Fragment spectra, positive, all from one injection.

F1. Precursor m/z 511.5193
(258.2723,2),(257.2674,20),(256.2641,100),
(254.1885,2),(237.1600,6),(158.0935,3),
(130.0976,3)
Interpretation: The ion at 256.2641 would be the monomer if this is a proton-bound dimer. Candidate ion formulas, none certain: C32H67N2O2+, score 0.53. Top candidate: [M+H]+ of C32H66N2O2. RT = 6.9 min

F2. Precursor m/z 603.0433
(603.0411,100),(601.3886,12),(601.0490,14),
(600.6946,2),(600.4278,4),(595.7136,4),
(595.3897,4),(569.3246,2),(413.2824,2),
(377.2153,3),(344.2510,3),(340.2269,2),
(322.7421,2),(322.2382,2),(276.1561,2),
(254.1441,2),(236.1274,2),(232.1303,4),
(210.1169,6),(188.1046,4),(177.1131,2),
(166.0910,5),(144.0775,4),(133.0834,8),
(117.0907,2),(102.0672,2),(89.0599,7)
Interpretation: By mass alone: 117.0907 C6H13O2+, 89.0599 C4H9O2+. RT = 7.2 min

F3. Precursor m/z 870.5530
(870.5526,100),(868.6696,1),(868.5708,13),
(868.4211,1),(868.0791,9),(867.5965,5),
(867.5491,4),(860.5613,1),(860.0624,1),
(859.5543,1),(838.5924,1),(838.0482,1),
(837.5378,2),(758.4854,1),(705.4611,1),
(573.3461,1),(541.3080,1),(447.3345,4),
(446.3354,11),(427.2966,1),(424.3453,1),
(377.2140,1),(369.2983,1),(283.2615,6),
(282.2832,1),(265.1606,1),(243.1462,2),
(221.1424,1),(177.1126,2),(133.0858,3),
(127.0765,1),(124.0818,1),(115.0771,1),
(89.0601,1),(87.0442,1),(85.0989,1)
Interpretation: By mass alone: 133.0858 C6H13O3+, 89.0601 C4H9O2+, 87.0442 C4H7O2+. RT = 7.2 min

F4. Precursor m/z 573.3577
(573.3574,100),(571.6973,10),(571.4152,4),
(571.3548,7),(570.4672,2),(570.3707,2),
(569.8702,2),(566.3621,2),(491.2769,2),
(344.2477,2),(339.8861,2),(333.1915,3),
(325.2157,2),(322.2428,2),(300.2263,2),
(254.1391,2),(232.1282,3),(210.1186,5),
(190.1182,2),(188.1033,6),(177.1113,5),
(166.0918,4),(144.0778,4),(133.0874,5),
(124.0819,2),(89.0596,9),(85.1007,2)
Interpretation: By mass alone: 89.0596 C4H9O2+, 85.1007 C6H13+. RT = 7.3 min

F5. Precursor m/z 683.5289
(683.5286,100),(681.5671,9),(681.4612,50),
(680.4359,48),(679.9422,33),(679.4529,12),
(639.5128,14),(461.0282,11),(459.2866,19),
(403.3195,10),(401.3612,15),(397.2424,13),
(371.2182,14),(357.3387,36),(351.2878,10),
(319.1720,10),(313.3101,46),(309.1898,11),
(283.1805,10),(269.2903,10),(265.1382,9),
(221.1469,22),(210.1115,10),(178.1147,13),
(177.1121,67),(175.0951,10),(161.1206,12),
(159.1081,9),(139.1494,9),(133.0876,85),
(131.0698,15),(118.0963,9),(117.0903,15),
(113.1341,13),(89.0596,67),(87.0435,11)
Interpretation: Best ion formula, uncertain: C36H75O11+. A better scan would help confirm this. RT = 7.7 min

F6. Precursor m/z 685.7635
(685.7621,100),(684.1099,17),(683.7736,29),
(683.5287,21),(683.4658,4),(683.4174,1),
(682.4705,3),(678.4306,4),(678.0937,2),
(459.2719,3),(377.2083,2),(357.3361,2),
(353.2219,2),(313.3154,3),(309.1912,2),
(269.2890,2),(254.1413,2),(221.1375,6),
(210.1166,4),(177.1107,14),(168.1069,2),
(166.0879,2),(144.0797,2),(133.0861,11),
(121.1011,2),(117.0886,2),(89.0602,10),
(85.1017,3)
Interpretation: By mass alone: 133.0861 C6H13O3+, 121.1011 C9H13+, 89.0602 C4H9O2+, 85.1017 C6H13+. RT = 7.7 min

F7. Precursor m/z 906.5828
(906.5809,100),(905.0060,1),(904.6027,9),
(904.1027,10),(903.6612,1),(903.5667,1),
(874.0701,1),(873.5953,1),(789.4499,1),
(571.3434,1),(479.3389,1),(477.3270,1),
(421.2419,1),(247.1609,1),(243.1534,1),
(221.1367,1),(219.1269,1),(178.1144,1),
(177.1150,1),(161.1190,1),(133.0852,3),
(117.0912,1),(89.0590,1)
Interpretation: By mass alone: 117.0912 C6H13O2+, 89.0590 C4H9O2+. RT = 7.8 min

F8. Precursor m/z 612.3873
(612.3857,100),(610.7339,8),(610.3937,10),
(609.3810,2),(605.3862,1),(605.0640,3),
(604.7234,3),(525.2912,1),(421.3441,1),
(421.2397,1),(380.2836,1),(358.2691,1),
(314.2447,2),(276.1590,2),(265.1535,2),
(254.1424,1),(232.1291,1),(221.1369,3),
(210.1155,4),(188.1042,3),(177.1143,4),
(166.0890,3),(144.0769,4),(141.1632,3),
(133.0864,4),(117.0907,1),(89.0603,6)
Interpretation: By mass alone: 141.1632 C10H21+, 133.0864 C6H13O3+, 117.0907 C6H13O2+. RT = 7.8 min

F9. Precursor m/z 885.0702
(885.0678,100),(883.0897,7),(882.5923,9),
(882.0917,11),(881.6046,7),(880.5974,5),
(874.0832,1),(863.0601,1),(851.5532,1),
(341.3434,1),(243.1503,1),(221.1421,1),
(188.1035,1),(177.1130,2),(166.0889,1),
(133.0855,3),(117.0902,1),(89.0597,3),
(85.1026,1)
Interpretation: By mass alone: 133.0855 C6H13O3+, 89.0597 C4H9O2+. RT = 7.8 min

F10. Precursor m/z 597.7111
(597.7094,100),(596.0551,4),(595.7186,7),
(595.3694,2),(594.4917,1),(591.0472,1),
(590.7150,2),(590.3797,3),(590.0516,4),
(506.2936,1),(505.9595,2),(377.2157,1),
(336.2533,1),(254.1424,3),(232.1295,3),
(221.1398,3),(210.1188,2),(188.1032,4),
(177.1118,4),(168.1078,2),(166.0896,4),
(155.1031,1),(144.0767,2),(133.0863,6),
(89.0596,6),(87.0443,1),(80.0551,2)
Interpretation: By mass alone: 133.0863 C6H13O3+, 89.0596 C4H9O2+, 87.0443 C4H7O2+. RT = 7.8 min

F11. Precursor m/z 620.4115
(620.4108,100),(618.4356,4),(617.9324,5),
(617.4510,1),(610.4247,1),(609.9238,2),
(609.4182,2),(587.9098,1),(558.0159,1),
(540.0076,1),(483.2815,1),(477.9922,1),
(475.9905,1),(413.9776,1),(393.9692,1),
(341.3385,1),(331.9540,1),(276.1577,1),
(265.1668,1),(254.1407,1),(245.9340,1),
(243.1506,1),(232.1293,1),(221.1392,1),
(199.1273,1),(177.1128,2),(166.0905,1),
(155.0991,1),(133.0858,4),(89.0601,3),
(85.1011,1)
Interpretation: By mass alone: 133.0858 C6H13O3+, 89.0601 C4H9O2+, 85.1011 C6H13+. RT = 8.0 min

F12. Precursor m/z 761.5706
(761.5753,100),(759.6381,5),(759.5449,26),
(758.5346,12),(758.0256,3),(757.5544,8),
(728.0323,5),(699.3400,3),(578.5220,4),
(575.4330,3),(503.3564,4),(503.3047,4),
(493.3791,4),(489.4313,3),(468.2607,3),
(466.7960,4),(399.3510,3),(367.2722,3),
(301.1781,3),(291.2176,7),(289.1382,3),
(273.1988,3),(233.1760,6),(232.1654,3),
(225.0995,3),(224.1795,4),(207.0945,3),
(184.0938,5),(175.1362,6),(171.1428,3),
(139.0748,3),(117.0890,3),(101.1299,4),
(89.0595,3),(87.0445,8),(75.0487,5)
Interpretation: By mass alone: 89.0595 C4H9O2+, 87.0445 C4H7O2+. RT = 8.4 min

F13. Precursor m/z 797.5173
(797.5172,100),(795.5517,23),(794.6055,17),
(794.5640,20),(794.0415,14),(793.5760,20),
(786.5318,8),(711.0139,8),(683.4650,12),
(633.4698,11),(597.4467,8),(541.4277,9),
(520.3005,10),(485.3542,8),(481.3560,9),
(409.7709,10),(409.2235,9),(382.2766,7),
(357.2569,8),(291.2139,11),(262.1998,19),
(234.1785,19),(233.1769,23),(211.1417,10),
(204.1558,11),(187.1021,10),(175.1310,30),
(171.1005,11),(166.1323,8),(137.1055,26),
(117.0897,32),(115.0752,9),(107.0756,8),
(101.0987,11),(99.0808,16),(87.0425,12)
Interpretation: By mass alone: 115.0752 C6H11O2+, 99.0808 C6H11O+. RT = 8.6 min

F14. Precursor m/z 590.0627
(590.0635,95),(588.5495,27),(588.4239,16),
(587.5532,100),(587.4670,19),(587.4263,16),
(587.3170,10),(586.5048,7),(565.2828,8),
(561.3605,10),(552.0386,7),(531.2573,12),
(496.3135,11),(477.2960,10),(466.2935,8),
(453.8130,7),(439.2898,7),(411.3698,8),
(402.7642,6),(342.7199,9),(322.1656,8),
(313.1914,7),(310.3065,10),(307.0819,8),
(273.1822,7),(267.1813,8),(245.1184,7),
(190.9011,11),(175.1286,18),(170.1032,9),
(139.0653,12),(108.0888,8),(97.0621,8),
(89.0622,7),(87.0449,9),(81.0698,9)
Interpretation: By mass alone: 170.1032 C6H12N5O+, 81.0698 C6H9+. RT = 8.9 min

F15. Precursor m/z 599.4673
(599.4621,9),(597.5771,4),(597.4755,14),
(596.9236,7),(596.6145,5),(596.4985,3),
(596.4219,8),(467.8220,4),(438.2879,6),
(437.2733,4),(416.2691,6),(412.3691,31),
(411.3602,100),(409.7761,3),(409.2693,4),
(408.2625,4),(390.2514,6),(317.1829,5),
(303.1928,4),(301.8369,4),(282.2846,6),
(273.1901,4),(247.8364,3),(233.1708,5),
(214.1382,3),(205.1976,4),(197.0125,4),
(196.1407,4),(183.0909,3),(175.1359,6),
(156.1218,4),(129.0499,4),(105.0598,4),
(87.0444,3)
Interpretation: Best ion formula, uncertain: C38H63O5+. RT = 9.0 min.
Fragment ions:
  411.3602 C29H47O+
  412.3691 C29H48O+•
  599.4621 precursor

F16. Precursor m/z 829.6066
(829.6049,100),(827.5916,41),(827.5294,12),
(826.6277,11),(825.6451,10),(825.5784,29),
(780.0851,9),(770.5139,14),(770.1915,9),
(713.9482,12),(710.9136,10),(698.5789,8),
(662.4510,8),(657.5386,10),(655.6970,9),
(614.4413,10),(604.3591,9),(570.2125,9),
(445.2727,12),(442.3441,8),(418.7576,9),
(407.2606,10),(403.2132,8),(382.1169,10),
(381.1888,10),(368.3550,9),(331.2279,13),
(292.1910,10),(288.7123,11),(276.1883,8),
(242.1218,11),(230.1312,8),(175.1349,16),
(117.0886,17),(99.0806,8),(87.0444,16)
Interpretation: By mass alone: 99.0806 C6H11O+, 87.0444 C4H7O2+. RT = 9.2 min
